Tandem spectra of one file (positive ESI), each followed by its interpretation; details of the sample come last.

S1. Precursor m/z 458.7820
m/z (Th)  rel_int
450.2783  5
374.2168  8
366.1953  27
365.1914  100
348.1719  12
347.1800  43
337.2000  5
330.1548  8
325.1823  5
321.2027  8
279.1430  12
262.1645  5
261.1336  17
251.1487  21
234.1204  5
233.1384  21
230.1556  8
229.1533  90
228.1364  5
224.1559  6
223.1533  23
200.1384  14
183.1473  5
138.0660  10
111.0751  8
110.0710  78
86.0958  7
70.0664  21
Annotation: Low-mass fragments fit 86.0958 C5H12N+, 70.0664 C4H8N+. Often a marker: 70.0664 (proline immonium); isomers are possible. tR 251 s.

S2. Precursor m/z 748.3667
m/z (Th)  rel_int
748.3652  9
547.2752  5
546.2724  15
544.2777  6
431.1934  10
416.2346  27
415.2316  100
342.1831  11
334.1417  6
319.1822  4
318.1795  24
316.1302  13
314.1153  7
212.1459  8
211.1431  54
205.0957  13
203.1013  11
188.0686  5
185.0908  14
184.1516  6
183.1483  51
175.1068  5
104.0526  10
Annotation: Tentatively CSCCC(NC(=O)C(NC(=O)C(N)C(C)O)C(C)O)C(=O)N1CCCC1C(=O)NC(CC(C)C)C(=O)NC(Cc1c[nH]c2ccccc12)C(=O)O or a related isomer (C35H53N7O9S, [M+H]+). tR 235 s.
Peaks: m/z 104.0526 C4H10NS+; m/z 175.1068 C7H15N2O3+; m/z 183.1483 C10H19N2O+; m/z 185.0908 C8H13N2O3+; m/z 205.0957 C11H13N2O2+; m/z 211.1431 C11H19N2O2+; m/z 748.3652 C35H54N7O9S+ precursor
Candidates for C35H53N7O9S [M+H]+, with the chance of each: CSCCC(NC(=O)C(NC(=O)C(N)C(C)O)C(C)O)C(=O)N1CCCC1C(=O)NC(CC(C)C)C(=O)NC(Cc1c[nH]c2ccccc12)C(=O)O: 56%; CCC(C)C(NC(=O)C1CCCN1C(=O)C(CCSC)NC(=O)C(NC(=O)C(N)C(C)O)C(C)O)C(=O)NC(Cc1c[nH]c2ccccc12)C(=O)O (in silico): 5%; not listed: 39%

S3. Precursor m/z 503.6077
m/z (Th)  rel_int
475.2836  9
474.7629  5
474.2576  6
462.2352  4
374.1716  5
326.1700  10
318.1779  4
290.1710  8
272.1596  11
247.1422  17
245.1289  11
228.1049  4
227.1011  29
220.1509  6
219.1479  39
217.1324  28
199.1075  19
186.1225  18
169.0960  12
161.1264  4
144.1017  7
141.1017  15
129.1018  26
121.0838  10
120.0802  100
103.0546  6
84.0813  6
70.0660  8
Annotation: Low-mass fragments fit 103.0546 C8H7+, 84.0813 C5H10N+, 70.0660 C4H8N+. tR 233 s.

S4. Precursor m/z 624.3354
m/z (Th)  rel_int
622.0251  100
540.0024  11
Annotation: Ion formula probably C32H50NO11+. This spectrum alone may not be enough to confirm it. Some main peaks are unassigned, so the spectrum may be mixed. tR 235 s.

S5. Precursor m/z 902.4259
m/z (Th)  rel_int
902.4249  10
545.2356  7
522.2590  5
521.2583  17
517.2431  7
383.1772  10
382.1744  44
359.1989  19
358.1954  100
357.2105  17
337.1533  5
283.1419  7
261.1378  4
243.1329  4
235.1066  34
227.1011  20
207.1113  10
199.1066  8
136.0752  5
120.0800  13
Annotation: Tentatively CC(C)CC(NC(=O)C(CCC(=O)O)NC(=O)C1CCCN1C(=O)C(Cc1ccc(O)cc1)NC(=O)C(Cc1ccccc1)NC(=O)C(Cc1ccc(O)cc1)NC(=O)C(C)N)C(=O)O or a related isomer (C46H59N7O12, [M+H]+). This scan alone may not settle the call. tR 237 s.
Peaks: m/z 136.0752 C8H10NO+; m/z 199.1066 C9H15N2O3+; m/z 207.1113 C11H15N2O2+; m/z 235.1066 C12H15N2O3+; m/z 261.1378 C18H17N2+; m/z 902.4249 C46H60N7O12+ precursor
Candidates for C46H59N7O12 [M+H]+, with the chance of each: CC(C)CC(NC(=O)C(CCC(=O)O)NC(=O)C1CCCN1C(=O)C(Cc1ccc(O)cc1)NC(=O)C(Cc1ccccc1)NC(=O)C(Cc1ccc(O)cc1)NC(=O)C(C)N)C(=O)O: 32%; not listed: 68%

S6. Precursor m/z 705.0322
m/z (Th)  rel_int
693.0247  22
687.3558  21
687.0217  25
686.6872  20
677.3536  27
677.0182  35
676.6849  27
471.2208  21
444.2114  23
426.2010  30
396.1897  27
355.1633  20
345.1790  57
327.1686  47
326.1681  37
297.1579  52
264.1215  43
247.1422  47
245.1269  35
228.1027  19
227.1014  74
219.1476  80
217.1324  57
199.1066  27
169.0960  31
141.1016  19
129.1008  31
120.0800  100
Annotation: Precursor loses H2O to 687.0217. tR 239 s.

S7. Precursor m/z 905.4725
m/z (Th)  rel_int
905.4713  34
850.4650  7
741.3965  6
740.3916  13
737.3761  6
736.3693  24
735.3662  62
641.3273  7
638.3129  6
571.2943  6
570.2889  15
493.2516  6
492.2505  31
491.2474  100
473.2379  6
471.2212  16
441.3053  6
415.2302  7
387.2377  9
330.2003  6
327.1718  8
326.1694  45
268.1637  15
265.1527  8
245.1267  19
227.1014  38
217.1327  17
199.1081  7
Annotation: Tentatively CC(NC(=O)C(N)C(C)C)C(=O)N1CCCC1C(=O)NC(Cc1ccccc1)C(=O)N1CCCC1C(=O)NC(CCC(=O)O)C(=O)NC(C(=O)NC(Cc1ccccc1)C(=O)O)C(C)C or a related isomer (C46H64N8O11, [M+H]+). This scan alone may not settle the call. tR 250 s.
Peaks: m/z 199.1081 C9H15N2O3+; m/z 217.1327 C13H17N2O+; m/z 905.4713 C46H65N8O11+ precursor
Candidates for C46H64N8O11 [M+H]+, with the chance of each: CC(NC(=O)C(N)C(C)C)C(=O)N1CCCC1C(=O)NC(Cc1ccccc1)C(=O)N1CCCC1C(=O)NC(CCC(=O)O)C(=O)NC(C(=O)NC(Cc1ccccc1)C(=O)O)C(C)C: 25%; CC(C)CC(NC(=O)CN)C(=O)N1CCCC1C(=O)NC(Cc1ccccc1)C(=O)N1CCCC1C(=O)NC(CCC(=O)O)C(=O)NC(C(=O)NC(Cc1ccccc1)C(=O)O)C(C)C (in silico): 3%; not listed: 72%

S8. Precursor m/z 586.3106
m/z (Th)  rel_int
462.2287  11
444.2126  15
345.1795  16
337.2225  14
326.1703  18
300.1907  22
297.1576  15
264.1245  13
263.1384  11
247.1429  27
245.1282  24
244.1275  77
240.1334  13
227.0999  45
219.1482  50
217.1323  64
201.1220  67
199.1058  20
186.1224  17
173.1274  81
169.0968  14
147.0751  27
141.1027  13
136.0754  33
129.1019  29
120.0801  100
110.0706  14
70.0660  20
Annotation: Low-mass fragments fit 70.0660 C4H8N+. Often a marker: 70.0660 (proline immonium); isomers are possible. tR 233 s.

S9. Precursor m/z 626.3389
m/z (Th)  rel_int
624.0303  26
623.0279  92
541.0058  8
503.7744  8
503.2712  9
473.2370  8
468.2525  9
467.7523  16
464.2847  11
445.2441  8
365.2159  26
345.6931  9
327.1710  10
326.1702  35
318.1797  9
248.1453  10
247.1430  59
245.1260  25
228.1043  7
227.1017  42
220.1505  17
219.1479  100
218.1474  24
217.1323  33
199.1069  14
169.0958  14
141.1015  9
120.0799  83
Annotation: Precursor loses C6H10O5 to 464.2847. tR 249 s.

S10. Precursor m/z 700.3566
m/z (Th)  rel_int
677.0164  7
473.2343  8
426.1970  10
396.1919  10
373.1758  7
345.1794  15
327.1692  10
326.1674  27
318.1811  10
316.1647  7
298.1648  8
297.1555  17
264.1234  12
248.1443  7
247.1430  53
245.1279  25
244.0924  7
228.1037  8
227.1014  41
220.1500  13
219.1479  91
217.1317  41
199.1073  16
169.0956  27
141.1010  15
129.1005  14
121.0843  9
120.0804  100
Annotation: No annotation. tR 242 s.

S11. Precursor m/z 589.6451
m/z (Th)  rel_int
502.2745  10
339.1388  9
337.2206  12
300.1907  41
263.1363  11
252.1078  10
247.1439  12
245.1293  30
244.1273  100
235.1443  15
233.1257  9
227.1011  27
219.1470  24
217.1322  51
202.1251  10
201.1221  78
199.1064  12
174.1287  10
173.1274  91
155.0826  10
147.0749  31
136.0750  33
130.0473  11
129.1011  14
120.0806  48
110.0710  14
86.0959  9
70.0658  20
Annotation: Low-mass fragments fit 147.0749 C5H11N2O3+, 86.0959 C5H12N+, 70.0658 C4H8N+. Often a marker: 70.0658 (proline immonium); isomers are possible. tR 234 s.

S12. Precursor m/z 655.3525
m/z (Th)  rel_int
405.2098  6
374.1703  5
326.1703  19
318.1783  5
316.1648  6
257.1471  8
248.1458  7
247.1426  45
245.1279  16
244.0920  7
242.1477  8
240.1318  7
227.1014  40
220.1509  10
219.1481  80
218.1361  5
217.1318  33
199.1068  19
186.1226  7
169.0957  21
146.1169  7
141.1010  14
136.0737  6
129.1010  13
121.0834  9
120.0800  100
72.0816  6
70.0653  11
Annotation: Low-mass fragments fit 72.0816 C4H10N+, 70.0653 C4H8N+. tR 256 s.

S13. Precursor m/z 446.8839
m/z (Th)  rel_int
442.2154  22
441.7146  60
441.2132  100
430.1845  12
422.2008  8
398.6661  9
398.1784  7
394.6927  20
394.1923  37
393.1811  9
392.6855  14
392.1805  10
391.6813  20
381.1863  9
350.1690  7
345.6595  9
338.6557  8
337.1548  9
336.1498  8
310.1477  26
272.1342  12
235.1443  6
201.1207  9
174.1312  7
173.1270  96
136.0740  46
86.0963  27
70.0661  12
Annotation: Low-mass fragments fit 86.0963 C5H12N+, 70.0661 C4H8N+. Often a marker: 86.0963 (leucine or isoleucine immonium); isomers are possible. tR 245 s.

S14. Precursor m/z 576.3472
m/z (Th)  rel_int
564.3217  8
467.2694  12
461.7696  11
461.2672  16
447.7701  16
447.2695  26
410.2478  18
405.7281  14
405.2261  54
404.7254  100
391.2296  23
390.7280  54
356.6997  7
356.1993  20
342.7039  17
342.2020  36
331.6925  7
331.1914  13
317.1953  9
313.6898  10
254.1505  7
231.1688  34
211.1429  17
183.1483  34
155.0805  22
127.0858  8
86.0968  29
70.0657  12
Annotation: Low-mass fragments fit 86.0968 C5H12N+, 70.0657 C4H8N+. Often a marker: 86.0968 (leucine or isoleucine immonium); isomers are possible. tR 245 s.

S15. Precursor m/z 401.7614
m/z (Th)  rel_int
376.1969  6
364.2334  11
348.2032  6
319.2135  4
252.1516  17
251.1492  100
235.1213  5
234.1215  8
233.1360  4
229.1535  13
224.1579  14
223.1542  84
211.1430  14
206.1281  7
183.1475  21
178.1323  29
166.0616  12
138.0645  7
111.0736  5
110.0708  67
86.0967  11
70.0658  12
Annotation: Low-mass fragments fit 86.0967 C5H12N+, 70.0658 C4H8N+. tR 250 s.

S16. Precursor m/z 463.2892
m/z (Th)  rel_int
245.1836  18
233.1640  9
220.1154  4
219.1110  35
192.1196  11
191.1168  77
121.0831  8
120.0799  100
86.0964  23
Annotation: Likely formula C24H38N4O5 ([M+H]+, ion C24H39N4O5+). This scan alone may not settle the call. tR 236 s.
Peaks: m/z 86.0964 C5H12N+; m/z 191.1168 C11H15N2O+; m/z 219.1110 C12H15N2O2+; m/z 233.1640 C14H21N2O+; m/z 245.1836 C12H25N2O3+
Candidates for C24H38N4O5 [M+H]+, with the chance of each: CC(C)CC(NC(=O)C(CC(C)C)NC(=O)C(Cc1ccccc1)NC(=O)C(C)N)C(=O)O (in silico): 8%; CCC(C)C(NC(=O)C(CC(C)C)NC(=O)C(Cc1ccccc1)NC(=O)C(C)N)C(=O)O (in silico): 3%; not listed: 89%

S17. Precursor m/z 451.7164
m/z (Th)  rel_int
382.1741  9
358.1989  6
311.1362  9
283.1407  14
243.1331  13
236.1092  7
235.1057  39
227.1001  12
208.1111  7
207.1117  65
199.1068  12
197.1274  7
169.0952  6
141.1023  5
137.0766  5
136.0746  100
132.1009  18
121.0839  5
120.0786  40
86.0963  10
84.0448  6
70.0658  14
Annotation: Low-mass fragments fit 86.0963 C5H12N+, 84.0448 C4H6NO+, 70.0658 C4H8N+. tR 237 s.

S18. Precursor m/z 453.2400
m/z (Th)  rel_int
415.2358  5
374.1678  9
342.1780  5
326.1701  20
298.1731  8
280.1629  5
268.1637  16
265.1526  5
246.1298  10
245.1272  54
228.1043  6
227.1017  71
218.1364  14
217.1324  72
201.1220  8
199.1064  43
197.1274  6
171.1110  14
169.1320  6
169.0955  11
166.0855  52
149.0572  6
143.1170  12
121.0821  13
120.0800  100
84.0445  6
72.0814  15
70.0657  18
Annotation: Low-mass fragments fit 72.0814 C4H10N+, 70.0657 C4H8N+. Often a marker: 70.0657 (proline immonium); isomers are possible. Candidate ion formulas, none certain: C23H37N2O5S+ (score 0.09, explains 96%). tR 249 s.

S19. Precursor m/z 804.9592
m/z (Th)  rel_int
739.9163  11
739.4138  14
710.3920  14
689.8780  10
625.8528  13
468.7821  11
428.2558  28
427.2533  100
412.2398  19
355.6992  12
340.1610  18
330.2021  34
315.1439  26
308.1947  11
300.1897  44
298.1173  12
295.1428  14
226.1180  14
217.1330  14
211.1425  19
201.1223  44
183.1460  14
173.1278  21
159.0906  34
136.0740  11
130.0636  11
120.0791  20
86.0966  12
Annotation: Low-mass fragments fit 86.0966 C5H12N+. tR 253 s.

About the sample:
Organism: Mus musculus
Instrument: impact
Method: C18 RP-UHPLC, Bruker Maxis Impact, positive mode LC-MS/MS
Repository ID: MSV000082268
